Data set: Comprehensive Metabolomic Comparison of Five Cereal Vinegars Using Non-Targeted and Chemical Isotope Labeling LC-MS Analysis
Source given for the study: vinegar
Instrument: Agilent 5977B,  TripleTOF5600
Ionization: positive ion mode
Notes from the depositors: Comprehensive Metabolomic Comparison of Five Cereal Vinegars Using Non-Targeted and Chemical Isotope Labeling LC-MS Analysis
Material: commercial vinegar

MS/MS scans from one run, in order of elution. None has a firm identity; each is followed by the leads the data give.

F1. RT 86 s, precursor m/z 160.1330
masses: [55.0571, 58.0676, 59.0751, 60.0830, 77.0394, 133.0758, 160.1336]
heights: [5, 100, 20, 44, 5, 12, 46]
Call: Ion formula C8H18NO2+; adduct and structure open. Some main peaks are unassigned, so the spectrum may be mixed.

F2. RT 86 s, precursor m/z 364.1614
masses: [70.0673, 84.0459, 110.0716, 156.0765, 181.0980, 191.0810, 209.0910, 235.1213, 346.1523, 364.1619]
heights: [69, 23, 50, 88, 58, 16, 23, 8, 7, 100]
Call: Likely formula C16H21N5O5 ([M+H]+, ion C16H22N5O5+). Likely class: Polypeptides.
Chance of each structure: O=C1CCC(C(=O)N2CCCC2C(=O)NC(Cc2cnc[nH]2)C(=O)O)N1 as [M+H]+ (in silico): 17%; NC(CCC(=O)O)C(=O)N1CCCC1C(=O)NC(Cc1cnc[nH]1)C(=O)O as [M+H-H2O]+: 8%; O=C1CCC(C(=O)NC(CC2C=NC=N2)C(=O)N2CCCC2C(=O)O)N1 as [M+H]+: 3%; other: 72%

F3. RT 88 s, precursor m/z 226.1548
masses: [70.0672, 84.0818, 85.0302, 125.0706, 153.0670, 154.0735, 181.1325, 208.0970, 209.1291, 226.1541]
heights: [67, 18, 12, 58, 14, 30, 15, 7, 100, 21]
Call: Likely formula C11H19N3O2 ([M+H]+, ion C11H20N3O2+). Likely class: Carboxylic acids and derivatives.
Chance of each structure for C11H19N3O2 [M+H]+: NCCCCC1NC(=O)C2CCCN2C1=O: 30%; other: 70%

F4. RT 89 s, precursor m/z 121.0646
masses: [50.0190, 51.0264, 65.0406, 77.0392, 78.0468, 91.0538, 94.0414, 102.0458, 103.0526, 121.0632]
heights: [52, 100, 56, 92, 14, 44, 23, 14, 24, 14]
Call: Ion formula C8H9O+; adduct and structure open. Another ion of the same compound would help confirm this.

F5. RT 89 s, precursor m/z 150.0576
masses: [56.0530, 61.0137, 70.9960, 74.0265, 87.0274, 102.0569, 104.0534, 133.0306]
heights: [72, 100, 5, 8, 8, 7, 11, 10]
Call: Ion formula C5H12NO2S+; adduct and structure open. A better scan would help confirm this. Some main peaks are unassigned, so the spectrum may be mixed.

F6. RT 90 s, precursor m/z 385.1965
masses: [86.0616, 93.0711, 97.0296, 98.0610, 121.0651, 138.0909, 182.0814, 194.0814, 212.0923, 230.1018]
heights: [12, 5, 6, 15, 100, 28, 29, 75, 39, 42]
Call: Ion formula probably C18H29N2O7+.
Chance of each structure for C18H28N2O7 [M+H]+: NCCc1ccc(OC(=O)CCCNCC(=O)C(O)C(O)C(O)CO)cc1 (in silico): 9%; O=C(CCCNCC1(O)OC(CO)C(O)C1O)NCCc1ccc(O)cc1 (in silico): 3%; other: 88%

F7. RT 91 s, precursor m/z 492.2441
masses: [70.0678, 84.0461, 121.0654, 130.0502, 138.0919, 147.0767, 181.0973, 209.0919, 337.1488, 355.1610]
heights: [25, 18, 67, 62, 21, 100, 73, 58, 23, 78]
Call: Likely formula C23H33N5O7 ([M+H]+, ion C23H34N5O7+).
Chance of each structure for C23H33N5O7 [M+H]+: NC(=O)CCC(NC(=O)C1CCCN1C(=O)C(N)CCC(=O)NCCc1ccc(O)cc1)C(=O)O (in silico): 12%; other: 88%

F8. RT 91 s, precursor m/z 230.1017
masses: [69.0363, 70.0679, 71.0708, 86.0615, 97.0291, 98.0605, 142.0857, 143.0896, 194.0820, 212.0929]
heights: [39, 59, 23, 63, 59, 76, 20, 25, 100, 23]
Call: Ion formula probably C10H16NO5+.

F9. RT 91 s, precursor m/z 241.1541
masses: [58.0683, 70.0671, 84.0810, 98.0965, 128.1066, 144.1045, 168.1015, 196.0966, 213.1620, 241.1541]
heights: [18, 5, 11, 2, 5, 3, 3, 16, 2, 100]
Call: Ion formula C12H21N2O3+; adduct and structure open. Likely class: Carboxylic acids and derivatives.
Chance of each structure: N,N-dimethyl-prolyl-proline, C[N+]1(C)CCCC1C(=O)N1CCCC1C(=O)O as [M]+: 30%; CN(C)CCC=CC(=O)N1CCCC1C(=O)O as [M+H]+ (in silico): 3%; other: 67%

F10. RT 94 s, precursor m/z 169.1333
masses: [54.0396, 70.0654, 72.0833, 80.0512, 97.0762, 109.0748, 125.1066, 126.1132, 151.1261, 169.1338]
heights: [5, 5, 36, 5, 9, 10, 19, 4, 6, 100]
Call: Ion formula C9H17N2O+; adduct and structure open. Another ion of the same compound would help confirm this.

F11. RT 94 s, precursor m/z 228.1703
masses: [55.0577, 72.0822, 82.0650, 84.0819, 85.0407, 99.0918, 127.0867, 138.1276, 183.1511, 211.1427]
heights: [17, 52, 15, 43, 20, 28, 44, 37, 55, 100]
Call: Ion formula C11H22N3O2+; adduct and structure open. A better scan would help confirm this.

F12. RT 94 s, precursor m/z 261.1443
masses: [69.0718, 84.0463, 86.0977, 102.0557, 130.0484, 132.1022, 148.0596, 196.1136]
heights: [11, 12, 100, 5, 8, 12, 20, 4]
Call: Ion formula probably C11H21N2O5+. This spectrum alone may not be enough to confirm it.
Chance of each structure for C11H20N2O5 [M+H]+: CC(C)CC(NC(CCC(N)=O)C(=O)O)C(=O)O: 31%; gamma-Glutamylleucine, CC(C)CC(NC(=O)CCC(N)C(=O)O)C(=O)O: 7%; other: 62%

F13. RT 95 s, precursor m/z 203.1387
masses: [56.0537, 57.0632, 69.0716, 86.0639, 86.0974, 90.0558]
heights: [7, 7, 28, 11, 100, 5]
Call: Likely formula C9H18N2O3 ([M+H]+, ion C9H19N2O3+). Likely class: Carboxylic acids and derivatives. A better scan would help confirm this.
Chance of each structure for C9H18N2O3 [M+H]+: Leu-ala, CC(C)CC(N)C(=O)NC(C)C(=O)O: 12%; Ala-Ile, CCC(C)C(NC(=O)C(C)N)C(=O)O: 5%; H-ile-ala-oh, CCC(C)C(N)C(=O)NC(C)C(=O)O: 4%; other: 79%

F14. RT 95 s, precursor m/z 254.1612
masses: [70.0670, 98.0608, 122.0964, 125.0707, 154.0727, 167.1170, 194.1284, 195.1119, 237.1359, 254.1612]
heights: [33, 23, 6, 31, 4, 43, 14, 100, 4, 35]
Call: [M+H]+ of C11H19N5O2; a weak lead is Verpacamide A, NC(N)=NCCCC1NC(=O)C2CCCN2C1=O or something close to it. Likely class: Carboxylic acids and derivatives.
Chance of each structure for C11H19N5O2 [M+H]+: Verpacamide A, NC(N)=NCCCC1NC(=O)C2CCCN2C1=O: 66%; other: 34%

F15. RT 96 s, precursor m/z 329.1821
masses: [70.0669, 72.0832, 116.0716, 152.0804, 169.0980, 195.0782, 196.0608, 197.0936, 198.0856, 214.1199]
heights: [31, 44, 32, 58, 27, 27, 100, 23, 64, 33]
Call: [M+H]+ of C14H24N4O5; a weak lead is Val-Asn-Pro, CC(C)C(N)C(=O)NC(CC(N)=O)C(=O)N1CCCC1C(=O)O or something close to it.
Chance of each structure for C14H24N4O5 [M+H]+: Val-Asn-Pro, CC(C)C(N)C(=O)NC(CC(N)=O)C(=O)N1CCCC1C(=O)O: 29%; other: 71%

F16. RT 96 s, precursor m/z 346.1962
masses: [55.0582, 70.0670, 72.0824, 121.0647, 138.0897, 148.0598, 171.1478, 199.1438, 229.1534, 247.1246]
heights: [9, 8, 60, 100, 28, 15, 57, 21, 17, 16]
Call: Unknown.

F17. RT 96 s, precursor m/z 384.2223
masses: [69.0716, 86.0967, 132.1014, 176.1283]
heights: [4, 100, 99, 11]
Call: Formula candidates: C16H34NO9+, score 0.56. By mass alone: 86.0967 C5H12N+. Often a marker: 86.0967 (leucine or isoleucine immonium); isomers are possible.

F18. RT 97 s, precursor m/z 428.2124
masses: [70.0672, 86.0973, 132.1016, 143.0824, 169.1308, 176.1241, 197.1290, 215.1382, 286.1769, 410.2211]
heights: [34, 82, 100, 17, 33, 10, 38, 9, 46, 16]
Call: By mass alone: 86.0973 C5H12N+. Often a marker: 86.0973 (leucine or isoleucine immonium); isomers are possible.

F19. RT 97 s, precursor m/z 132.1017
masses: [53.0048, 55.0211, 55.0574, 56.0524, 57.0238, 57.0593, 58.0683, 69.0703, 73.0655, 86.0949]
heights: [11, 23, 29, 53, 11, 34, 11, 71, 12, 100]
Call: Ion formula probably C6H14NO2+. This spectrum alone may not be enough to confirm it. Some main peaks are unassigned, so the spectrum may be mixed.

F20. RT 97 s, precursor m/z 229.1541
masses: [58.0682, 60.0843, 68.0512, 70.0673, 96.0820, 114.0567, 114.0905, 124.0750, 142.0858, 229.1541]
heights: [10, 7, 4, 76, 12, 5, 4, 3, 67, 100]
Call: Ion formula C11H21N2O3+; adduct and structure open. A better scan would help confirm this.

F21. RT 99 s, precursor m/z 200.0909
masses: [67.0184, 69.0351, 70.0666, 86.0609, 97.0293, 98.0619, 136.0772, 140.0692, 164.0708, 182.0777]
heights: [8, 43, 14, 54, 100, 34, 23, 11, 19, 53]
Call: Ion formula probably C9H14NO4+. Another ion of the same compound would help confirm this.

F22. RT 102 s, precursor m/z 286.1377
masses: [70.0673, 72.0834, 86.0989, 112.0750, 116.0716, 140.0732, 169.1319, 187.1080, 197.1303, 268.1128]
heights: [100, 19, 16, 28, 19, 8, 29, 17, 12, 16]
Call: Ion formula probably C12H20N3O5+. This spectrum alone may not be enough to confirm it. Some main peaks are unassigned, so the spectrum may be mixed.

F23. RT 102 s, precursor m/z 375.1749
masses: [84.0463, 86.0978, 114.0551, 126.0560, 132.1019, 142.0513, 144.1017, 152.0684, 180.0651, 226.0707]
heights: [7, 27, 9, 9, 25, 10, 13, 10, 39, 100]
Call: By mass alone: 126.0560 C6H8NO2+, 114.0551 C5H8NO2+, 86.0978 C5H12N+. Often a marker: 86.0978 (leucine or isoleucine immonium); isomers are possible.

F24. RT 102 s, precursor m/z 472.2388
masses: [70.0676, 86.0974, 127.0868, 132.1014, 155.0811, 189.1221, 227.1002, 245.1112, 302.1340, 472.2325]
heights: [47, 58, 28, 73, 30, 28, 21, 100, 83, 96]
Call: By mass alone: 86.0974 C5H12N+. Often a marker: 86.0974 (leucine or isoleucine immonium); isomers are possible.

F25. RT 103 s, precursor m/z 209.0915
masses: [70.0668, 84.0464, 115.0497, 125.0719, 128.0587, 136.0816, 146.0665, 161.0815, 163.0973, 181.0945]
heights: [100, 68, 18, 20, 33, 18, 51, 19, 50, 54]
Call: Ion formula probably C10H13N2O3+. Some main peaks are unassigned, so the spectrum may be mixed.

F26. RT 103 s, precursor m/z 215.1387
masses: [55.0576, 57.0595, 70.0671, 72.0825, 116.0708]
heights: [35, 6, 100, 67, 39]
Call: Ion formula C10H19N2O3+; adduct and structure open. A better scan would help confirm this. Some main peaks are unassigned, so the spectrum may be mixed.

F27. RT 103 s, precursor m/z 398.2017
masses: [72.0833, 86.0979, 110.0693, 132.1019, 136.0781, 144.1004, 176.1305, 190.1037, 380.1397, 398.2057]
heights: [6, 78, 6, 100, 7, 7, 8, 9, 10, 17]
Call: Ion formula probably C17H28N5O6+. This spectrum alone may not be enough to confirm it.

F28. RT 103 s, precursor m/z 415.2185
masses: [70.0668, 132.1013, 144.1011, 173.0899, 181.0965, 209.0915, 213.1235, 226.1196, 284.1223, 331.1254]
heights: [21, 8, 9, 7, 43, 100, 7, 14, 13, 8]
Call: Ion formula probably C18H31N4O7+. This spectrum alone may not be enough to confirm it.

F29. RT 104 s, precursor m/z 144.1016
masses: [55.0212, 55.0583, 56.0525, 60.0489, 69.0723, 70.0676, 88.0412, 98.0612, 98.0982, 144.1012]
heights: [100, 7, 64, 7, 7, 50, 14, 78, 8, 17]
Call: Ion formula probably C7H14NO2+. May be an in-source fragment. Some main peaks are unassigned, so the spectrum may be mixed.

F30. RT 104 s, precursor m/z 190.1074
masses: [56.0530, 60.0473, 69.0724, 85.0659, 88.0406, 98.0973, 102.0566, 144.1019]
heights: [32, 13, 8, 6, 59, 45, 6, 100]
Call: Formula candidates: C8H16NO4+, score 0.91. The first would be C8H15NO4 as [M+H]+. Precursor loses CH2O2 to 144.1019. By mass alone: 98.0973 C6H12N+, 88.0406 C3H6NO2+, 85.0659 C5H9O+.

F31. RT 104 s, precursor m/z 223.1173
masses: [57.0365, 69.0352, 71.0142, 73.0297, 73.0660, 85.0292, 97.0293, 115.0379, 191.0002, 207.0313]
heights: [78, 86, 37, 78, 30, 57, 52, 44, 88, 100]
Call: Likely formula C9H18O6 ([M+H]+, ion C9H19O6+). Some main peaks are unassigned, so the spectrum may be mixed.

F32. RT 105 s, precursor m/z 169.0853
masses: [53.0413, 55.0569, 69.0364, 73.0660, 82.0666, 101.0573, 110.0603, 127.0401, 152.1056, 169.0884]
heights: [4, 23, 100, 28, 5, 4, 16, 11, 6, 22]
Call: Ion formula probably C9H13O3+. May be an in-source fragment. Some main peaks are unassigned, so the spectrum may be mixed.

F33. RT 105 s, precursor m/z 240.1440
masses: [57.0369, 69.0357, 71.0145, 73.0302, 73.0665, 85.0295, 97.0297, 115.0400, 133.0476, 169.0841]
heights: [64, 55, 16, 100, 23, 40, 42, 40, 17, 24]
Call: Likely formula C9H18O6 ([M+NH4]+, ion C9H22NO6+). Some main peaks are unassigned, so the spectrum may be mixed.

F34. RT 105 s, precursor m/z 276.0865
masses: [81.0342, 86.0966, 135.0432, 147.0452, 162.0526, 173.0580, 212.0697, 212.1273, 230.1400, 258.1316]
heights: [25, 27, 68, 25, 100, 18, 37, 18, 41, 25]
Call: Precursor loses C5H7NO3 to 147.0452. By mass alone: 81.0342 C5H5O+.
